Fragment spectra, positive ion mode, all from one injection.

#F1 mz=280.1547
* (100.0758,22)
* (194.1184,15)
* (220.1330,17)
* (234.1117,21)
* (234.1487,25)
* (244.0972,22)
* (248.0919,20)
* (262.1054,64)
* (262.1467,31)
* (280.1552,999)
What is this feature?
The ion is C15H22NO4+. Estimated probability 0.95. Observed at 89 s.
Peak assignments: 280.1552 = C15H22NO4+ (precursor) | 234.1487 = C14H20NO2+ (loss of CH2O2) | 220.1330 = C13H18NO2+ (loss of C2H4O2) | 194.1184 = C11H16NO2+ (loss of C4H6O2) | 100.0758 = C5H10NO+ (loss of C10H12O3)

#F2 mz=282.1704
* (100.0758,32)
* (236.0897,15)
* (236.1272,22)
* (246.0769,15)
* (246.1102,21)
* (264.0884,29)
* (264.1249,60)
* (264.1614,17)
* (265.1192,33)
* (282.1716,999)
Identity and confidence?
Likely formula C15H23NO4 ([M+H]+, ion C15H24NO4+). Observed at 89 s.

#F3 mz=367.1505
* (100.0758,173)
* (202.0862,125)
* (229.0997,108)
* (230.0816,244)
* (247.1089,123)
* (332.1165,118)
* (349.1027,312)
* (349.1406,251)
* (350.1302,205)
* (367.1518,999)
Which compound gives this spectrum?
Likely formula C17H22N2O7 ([M+H]+, ion C17H23N2O7+). Estimated probability 0.95. Observed at 88 s.
Peak assignments: 367.1518 = C17H23N2O7+ (precursor) | 349.1406 = C17H21N2O6+ (loss of H2O) | 247.1089 = C13H15N2O3+ (loss of C4H8O4) | 230.0816 = C13H12NO3+ (loss of C4H11NO4) | 202.0862 = C12H12NO2+ (loss of C5H11NO5) | 100.0758 = C5H10NO+

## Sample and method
Source given for the study: environmental samples
Acquired on: Q Exactive
Study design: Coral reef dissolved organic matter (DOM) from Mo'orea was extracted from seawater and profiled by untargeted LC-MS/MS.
Setting: coral reef, Mo'orea
Method: Q Exactive LC-MS/MS, PPL extract
Material: seawater DOM (PPL extract)
Dataset: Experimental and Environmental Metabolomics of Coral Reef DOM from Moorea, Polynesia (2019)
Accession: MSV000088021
